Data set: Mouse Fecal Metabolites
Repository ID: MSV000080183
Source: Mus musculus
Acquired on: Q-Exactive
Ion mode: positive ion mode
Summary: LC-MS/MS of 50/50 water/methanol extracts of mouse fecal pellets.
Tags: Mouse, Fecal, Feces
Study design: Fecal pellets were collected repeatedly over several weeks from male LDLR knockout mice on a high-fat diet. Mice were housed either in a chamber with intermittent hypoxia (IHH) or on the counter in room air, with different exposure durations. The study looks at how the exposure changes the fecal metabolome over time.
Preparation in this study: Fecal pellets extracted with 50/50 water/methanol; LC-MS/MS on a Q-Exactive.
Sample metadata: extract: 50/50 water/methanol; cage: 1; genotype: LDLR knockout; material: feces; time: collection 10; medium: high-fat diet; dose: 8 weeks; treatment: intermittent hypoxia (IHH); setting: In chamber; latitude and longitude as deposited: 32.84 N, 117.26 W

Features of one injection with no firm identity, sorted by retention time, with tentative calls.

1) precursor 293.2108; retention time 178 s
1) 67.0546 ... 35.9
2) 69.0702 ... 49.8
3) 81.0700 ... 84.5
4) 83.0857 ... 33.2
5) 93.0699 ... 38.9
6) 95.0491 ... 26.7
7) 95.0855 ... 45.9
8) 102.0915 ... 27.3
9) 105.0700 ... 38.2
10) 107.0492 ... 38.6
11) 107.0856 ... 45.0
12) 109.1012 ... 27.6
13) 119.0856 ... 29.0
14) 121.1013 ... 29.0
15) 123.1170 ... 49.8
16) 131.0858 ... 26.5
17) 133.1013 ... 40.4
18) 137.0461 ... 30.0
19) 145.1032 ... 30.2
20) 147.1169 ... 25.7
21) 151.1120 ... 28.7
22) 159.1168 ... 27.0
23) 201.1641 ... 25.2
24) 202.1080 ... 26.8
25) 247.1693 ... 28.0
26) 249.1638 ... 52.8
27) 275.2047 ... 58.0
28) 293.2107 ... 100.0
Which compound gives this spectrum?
Neutral losses: C2H6O to 247.1693. Fragments with one fitting formula: 159.1168 C12H15+, 147.1169 C11H15+, 133.1013 C10H13+, 131.0858 C10H11+, 123.1170 C9H15+, 121.1013 C9H13+, 119.0856 C9H11+, 109.1012 C8H13+, 107.0856 C8H11+, 105.0700 C8H9+, 95.0855 C7H11+, 93.0699 C7H9+, 83.0857 C6H11+, 81.0700 C6H9+, 69.0702 C5H9+, 67.0546 C5H7+. No formula scored well. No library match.

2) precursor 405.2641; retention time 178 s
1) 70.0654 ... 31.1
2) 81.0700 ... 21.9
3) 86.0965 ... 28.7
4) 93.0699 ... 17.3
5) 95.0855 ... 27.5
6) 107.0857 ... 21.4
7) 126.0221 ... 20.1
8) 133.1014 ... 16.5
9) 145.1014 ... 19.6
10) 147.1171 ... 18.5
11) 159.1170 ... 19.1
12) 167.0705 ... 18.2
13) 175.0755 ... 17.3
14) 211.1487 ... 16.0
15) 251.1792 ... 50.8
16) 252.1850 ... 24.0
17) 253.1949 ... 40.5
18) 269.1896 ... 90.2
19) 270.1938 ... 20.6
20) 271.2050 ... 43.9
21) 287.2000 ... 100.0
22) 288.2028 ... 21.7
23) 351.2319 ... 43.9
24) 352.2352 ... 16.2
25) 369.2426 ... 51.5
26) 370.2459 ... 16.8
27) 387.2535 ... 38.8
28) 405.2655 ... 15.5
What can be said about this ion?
Neutral losses: H2O to 387.2535, 2 H2O to 369.2426, 3 H2O to 351.2319. Fragments with one fitting formula: 159.1170 C12H15+, 147.1171 C11H15+, 145.1014 C11H13+, 133.1014 C10H13+, 107.0857 C8H11+, 95.0855 C7H11+, 93.0699 C7H9+, 86.0965 C5H12N+, 81.0700 C6H9+, 70.0654 C4H8N+. Possible markers: 86.0965 (leucine or isoleucine immonium), 70.0654 (proline immonium). No formula scored well. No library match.

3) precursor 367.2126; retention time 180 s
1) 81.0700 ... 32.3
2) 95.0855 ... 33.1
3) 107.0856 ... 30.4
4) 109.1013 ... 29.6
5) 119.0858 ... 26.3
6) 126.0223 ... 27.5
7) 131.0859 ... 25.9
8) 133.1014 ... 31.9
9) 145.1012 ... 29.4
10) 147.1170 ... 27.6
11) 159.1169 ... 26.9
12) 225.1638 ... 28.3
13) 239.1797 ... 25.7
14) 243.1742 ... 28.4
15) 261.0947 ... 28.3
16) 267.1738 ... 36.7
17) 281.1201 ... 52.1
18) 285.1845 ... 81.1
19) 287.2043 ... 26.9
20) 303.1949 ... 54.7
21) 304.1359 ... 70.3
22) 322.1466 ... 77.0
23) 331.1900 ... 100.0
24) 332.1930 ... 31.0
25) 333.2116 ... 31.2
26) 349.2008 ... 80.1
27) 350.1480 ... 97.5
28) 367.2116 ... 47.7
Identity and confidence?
Neutral losses: H2O to 349.2008, 2 H2O to 331.1900. Fragments with one fitting formula: 159.1169 C12H15+, 147.1170 C11H15+, 145.1012 C11H13+, 133.1014 C10H13+, 131.0859 C10H11+, 119.0858 C9H11+, 109.1013 C8H13+, 107.0856 C8H11+, 95.0855 C7H11+, 81.0700 C6H9+. No formula scored well. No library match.

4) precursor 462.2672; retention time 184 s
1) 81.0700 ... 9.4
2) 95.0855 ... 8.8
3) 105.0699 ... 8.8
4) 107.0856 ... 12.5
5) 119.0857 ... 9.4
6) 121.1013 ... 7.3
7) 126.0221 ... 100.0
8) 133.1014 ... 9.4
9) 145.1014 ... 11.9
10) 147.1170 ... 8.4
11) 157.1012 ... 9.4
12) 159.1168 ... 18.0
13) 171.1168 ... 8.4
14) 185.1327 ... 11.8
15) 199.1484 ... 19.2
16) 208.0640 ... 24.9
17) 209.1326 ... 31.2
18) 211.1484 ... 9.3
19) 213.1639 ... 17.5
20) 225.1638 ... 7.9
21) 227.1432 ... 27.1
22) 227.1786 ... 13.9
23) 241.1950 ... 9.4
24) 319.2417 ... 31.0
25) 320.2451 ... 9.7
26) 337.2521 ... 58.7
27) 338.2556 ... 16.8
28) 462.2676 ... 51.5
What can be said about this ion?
Tentative composition C26H40NO4S+. Estimated probability 0.64.
Peak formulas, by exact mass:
81.0700: C6H9+
95.0855: C7H11+
105.0699: C8H9+
107.0856: C8H11+
119.0857: C9H11+
121.1013: C9H13+
126.0221: C2H8NO3S+
133.1014: C10H13+
145.1014: C11H13+
147.1170: C11H15+
157.1012: C12H13+
159.1168: C12H15+
171.1168: C13H15+
185.1327: C14H17+
199.1484: C15H19+
208.0640: C7H14NO4S+
209.1326: C16H17+
211.1484: C16H19+
213.1639: C16H21+
225.1638: C17H21+
227.1432: C16H19O+
227.1786: C17H23+
241.1950: C18H25+
319.2417: C24H31+
337.2521: C24H33O+
462.2676: precursor

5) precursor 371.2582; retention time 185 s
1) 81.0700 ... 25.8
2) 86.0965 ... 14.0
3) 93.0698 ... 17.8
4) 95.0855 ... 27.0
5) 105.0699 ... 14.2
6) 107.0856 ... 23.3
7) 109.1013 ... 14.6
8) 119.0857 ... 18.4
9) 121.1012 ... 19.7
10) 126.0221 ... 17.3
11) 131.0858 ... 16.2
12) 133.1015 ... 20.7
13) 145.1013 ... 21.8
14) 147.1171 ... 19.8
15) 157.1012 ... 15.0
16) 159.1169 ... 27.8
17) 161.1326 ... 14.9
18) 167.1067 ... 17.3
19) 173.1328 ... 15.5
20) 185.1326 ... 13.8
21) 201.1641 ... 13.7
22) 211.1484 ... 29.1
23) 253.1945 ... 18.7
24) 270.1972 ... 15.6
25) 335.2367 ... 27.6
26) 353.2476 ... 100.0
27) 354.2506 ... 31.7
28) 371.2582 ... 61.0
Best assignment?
Neutral losses: H2O to 353.2476, 2 H2O to 335.2367. Fragments with one fitting formula: 173.1328 C13H17+, 161.1326 C12H17+, 159.1169 C12H15+, 157.1012 C12H13+, 147.1171 C11H15+, 145.1013 C11H13+, 133.1015 C10H13+, 131.0858 C10H11+, 121.1012 C9H13+, 119.0857 C9H11+, 109.1013 C8H13+, 107.0856 C8H11+, 105.0699 C8H9+, 95.0855 C7H11+, 93.0698 C7H9+, 86.0965 C5H12N+, 81.0700 C6H9+. No formula scored well. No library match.

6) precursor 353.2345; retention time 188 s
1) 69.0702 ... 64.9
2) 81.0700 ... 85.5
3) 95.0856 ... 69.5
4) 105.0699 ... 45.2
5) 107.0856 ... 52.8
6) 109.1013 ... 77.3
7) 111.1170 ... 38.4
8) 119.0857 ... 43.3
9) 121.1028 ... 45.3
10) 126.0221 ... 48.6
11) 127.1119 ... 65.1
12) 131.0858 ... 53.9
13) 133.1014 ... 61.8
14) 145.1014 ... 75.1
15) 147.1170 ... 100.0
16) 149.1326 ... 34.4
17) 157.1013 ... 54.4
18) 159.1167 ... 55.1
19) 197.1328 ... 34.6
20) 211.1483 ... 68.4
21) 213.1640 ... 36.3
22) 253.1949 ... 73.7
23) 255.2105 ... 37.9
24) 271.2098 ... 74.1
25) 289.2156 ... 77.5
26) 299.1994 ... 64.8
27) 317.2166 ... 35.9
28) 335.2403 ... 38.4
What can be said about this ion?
C20H33O5+; most likely C20H32O5 as [M+H]+. No structure assigned. This scan alone may not settle the call. Estimated probability 0.72.
Peak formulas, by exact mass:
69.0702: C5H9+
81.0700: C6H9+
95.0856: C7H11+
105.0699: C8H9+
107.0856: C8H11+
109.1013: C8H13+
111.1170: C8H15+
119.0857: C9H11+
127.1119: C8H15O+
131.0858: C10H11+
133.1014: C10H13+
145.1014: C11H13+
147.1170: C11H15+
149.1326: C11H17+
157.1013: C12H13+
159.1167: C12H15+
253.1949: C19H25+
255.2105: C19H27+
289.2156: C19H29O2+
299.1994: C20H27O2+

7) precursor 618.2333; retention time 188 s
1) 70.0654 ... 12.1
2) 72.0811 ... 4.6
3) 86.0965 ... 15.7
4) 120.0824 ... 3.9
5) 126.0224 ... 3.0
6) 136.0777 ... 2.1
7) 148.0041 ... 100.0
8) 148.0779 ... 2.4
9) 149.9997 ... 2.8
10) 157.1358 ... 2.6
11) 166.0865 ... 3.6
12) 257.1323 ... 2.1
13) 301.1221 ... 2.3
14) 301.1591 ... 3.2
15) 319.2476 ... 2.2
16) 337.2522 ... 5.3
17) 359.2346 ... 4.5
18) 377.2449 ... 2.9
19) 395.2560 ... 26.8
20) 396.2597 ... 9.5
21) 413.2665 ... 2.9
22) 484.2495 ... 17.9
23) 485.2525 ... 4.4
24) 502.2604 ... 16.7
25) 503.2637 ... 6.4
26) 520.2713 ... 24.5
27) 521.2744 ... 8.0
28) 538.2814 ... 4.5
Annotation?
Tentatively 3-Sulfocholyltaurine, CC(CCC(=O)NCCS(=O)(=O)O)C1CCC2C3C(O)CC4CC(OS(=O)(=O)O)CCC4(C)C3CC(O)C12C or a related isomer (C26H45NO10S2, [M+Na]+). Likely class: Steroids and steroid derivatives. Estimated probability 0.51.
Candidates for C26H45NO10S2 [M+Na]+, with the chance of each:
3-Sulfocholyltaurine, CC(CCC(=O)NCCS(=O)(=O)O)C1CCC2C3C(O)CC4CC(OS(=O)(=O)O)CCC4(C)C3CC(O)C12C, p=14%
CC(CCC(=O)NCCS(=O)(=O)O)C1CCC2C3C(OS(=O)(=O)O)CC4CC(O)CCC4(C)C3CC(O)C12C, p=9%
CC(CCC(=O)NCCS(=O)(=O)O)C1CCC2C3C(OS(=O)(=O)O)C(O)C4CC(O)CCC4(C)C3CCC12C, p=7%
not listed, p=70%
Peak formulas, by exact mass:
70.0654: C4H8N+
72.0811: C4H10N+
86.0965: C5H12N+
520.2713: C26H43NNaO6S+
538.2814: C26H45NNaO7S+

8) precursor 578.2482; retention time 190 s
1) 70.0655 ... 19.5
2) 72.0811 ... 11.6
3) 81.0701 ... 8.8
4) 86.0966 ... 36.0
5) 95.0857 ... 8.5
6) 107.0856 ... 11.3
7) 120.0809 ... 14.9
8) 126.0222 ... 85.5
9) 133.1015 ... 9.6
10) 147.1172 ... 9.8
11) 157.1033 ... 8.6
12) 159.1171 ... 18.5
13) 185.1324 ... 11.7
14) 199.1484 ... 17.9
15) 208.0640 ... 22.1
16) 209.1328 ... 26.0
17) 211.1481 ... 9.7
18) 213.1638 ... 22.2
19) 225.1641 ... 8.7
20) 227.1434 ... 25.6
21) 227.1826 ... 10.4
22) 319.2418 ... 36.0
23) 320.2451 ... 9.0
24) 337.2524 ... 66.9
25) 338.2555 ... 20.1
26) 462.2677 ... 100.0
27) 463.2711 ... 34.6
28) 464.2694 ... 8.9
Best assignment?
Tentatively 3-Sulfocholyltaurine, CC(CCC(=O)NCCS(=O)(=O)O)C1CCC2C3C(O)CC4CC(OS(=O)(=O)O)CCC4(C)C3CC(O)C12C or a related isomer (C26H45NO10S2, [M+H-H2O]+). Likely class: Steroids and steroid derivatives. Estimated probability 0.52.
Candidates, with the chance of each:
3-Sulfocholyltaurine, CC(CCC(=O)NCCS(=O)(=O)O)C1CCC2C3C(O)CC4CC(OS(=O)(=O)O)CCC4(C)C3CC(O)C12C as [M+H-H2O]+, p=20%
CC(CCC(=O)NCCS(=O)(=O)O)C1CCC2C3C(OS(=O)(=O)O)CC4CC(O)CCC4(C)C3CC(O)C12C as [M+H-H2O]+, p=7%
CC(CCC(=O)NCCS(=O)(=O)O)C1CCC2C3C(O)C=C4CC(OS(=O)(=O)O)CCC4(C)C3CCC12C as [M+H]+, p=6%
not listed, p=67%
Peak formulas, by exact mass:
70.0655: C4H8N+
72.0811: C4H10N+
81.0701: C6H9+
86.0966: C5H12N+
95.0857: C7H11+
107.0856: C8H11+
120.0809: C8H10N+
126.0222: C2H8NO3S+
133.1015: C10H13+
147.1172: C11H15+
159.1171: C12H15+
185.1324: C14H17+
199.1484: C15H19+
208.0640: C7H14NO4S+
209.1328: C16H17+
211.1481: C16H19+
213.1638: C16H21+
225.1641: C17H21+
227.1434: C16H19O+
227.1826: C14H27S+
319.2418: C24H31+
337.2524: C24H33O+
